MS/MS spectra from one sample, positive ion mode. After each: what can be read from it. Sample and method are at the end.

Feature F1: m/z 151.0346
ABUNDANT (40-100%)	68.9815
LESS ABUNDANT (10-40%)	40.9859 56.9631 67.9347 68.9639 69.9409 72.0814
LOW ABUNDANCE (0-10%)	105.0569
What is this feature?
Reads as inorganic or metal-containing ion. This scan alone may not settle the call. Observed at 2.2 min.

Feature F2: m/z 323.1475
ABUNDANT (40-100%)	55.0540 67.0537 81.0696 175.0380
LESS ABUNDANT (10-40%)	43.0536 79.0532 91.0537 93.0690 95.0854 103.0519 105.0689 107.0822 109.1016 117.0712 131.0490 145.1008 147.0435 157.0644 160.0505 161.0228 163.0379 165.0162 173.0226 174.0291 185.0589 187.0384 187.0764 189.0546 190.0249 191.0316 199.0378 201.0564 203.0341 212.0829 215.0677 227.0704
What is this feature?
Reads as metal adduct ion. Observed at 2.2 min.

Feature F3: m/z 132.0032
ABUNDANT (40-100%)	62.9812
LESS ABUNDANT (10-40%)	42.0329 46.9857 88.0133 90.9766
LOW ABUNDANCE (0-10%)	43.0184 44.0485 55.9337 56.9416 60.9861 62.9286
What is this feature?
Reads as inorganic or metal-containing ion. Observed at 2.2 min.

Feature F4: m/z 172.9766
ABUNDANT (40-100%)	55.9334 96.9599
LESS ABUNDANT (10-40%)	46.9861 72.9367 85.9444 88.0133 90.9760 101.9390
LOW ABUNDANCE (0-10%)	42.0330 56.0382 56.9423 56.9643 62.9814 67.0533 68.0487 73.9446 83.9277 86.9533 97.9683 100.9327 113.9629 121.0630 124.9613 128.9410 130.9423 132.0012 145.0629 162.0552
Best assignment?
Reads as inorganic or metal-containing ion. Observed at 2.3 min.

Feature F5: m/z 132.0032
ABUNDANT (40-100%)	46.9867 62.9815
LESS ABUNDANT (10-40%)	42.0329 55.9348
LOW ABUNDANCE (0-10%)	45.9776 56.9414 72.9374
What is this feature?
Reads as inorganic or metal-containing ion. Observed at 2.2 min.

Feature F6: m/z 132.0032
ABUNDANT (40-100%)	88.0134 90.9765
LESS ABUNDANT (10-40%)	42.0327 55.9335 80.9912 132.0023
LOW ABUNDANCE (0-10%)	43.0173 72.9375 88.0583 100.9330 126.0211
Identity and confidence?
Reads as inorganic or metal-containing ion. This scan alone may not settle the call. Observed at 2.2 min.

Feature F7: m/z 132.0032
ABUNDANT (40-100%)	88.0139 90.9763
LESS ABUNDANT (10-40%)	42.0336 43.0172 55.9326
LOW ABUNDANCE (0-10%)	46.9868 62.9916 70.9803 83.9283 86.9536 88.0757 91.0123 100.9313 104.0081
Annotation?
Reads as inorganic or metal-containing ion. This scan alone may not settle the call. Observed at 2.2 min.

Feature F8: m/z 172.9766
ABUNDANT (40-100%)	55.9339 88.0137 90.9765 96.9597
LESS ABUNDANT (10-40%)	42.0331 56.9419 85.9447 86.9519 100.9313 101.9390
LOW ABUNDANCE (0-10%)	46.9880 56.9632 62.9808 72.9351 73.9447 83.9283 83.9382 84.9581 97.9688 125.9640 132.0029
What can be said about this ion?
Reads as inorganic or metal-containing ion. Observed at 2.2 min.

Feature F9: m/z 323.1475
ABUNDANT (40-100%)	55.0531 [C4H7+] 67.0537 [C5H7+] 175.0384 [C10H7O3+]
LESS ABUNDANT (10-40%)	41.0387 [C3H5+] 55.0181 [C3H3O+] 81.0345 [C5H5O+] 81.0689 [C6H9+] 91.0526 [C7H7+] 95.0858 [C7H11+] 103.0526 [C8H7+] 104.0611 107.0485 [C7H7O+] 109.0504 [C3H9O4+] 109.0657 [C7H9O+] 121.0631 [C8H9O+] 131.0496 [C9H7O+] 132.0562 133.0270 [C8H5O2+] 138.0291 145.0629 [C10H9O+] 147.0420 [C9H7O2+] 148.0493 155.0492 [C11H7O+] 156.0564 158.0348 162.0289 168.0580 171.0417 [C11H7O2+] 173.0196 176.0472 187.0379 203.0367 227.0655
LOW ABUNDANCE (0-10%)	143.0484 [C10H7O+] 189.0149 204.8819
Which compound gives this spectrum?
Ion C17H23O6+, likely [M+H]+ of C17H22O6; structure open. This scan alone may not settle the call. Observed at 2.3 min.

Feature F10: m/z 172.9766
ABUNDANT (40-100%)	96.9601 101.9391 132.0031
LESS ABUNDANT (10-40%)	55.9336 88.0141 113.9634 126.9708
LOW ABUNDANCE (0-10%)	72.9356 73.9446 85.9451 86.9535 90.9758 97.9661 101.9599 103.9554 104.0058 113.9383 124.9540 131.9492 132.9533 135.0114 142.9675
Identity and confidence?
Reads as inorganic or metal-containing ion. Observed at 2.2 min.

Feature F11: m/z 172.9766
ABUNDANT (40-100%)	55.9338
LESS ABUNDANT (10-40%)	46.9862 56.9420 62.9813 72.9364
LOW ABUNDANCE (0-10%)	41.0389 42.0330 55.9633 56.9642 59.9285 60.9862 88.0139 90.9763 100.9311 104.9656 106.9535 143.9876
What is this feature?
Reads as inorganic or metal-containing ion. Observed at 2.3 min.

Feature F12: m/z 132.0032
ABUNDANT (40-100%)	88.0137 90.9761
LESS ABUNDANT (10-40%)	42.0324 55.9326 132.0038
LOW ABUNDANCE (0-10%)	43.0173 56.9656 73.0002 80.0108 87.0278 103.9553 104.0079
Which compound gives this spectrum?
Reads as inorganic or metal-containing ion. This scan alone may not settle the call. Observed at 2.3 min.

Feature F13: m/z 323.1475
ABUNDANT (40-100%)	287.1265 [C17H19O4+ (loss of 2 H2O)] 323.1476 [precursor]
LESS ABUNDANT (10-40%)	269.1160 [C17H17O3+ (loss of 3 H2O)] 305.1377 [C17H21O5+ (loss of H2O)]
LOW ABUNDANCE (0-10%)	149.0570 175.0379 [C10H7O3+] 187.0385 189.0149 193.0476 [C10H9O4+] 207.0595 217.0490 245.1149 259.1329 260.1349 277.1379 306.1447
Best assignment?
Ion C17H23O6+, likely [M+H]+ of C17H22O6; structure open. Observed at 2.2 min.

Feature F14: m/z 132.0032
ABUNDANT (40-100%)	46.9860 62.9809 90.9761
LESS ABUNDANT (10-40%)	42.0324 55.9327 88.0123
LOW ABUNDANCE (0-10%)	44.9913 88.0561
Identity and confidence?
Reads as inorganic or metal-containing ion. Observed at 2.2 min.

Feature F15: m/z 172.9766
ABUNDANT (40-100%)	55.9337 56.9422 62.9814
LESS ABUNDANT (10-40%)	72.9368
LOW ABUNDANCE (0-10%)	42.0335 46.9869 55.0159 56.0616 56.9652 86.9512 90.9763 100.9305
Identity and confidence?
Reads as inorganic or metal-containing ion. Observed at 2.2 min.

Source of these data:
Organism: Penicillium atrosanguineum
Mass spectrometer: 6545 Q-TOF LC/MS
Study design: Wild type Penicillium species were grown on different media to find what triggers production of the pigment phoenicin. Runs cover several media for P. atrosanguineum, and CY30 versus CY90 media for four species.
Preparation in this study: Cultures grown 11 days at 25 C, extracted with methanol or diluted in acetonitrile, analysed by LC-MS on an Agilent 6545 Q-TOF.
Sample metadata: time: 11 days; genotype: wild type; medium: MEA; extract: methanol 1:1; strain: 34669
Title: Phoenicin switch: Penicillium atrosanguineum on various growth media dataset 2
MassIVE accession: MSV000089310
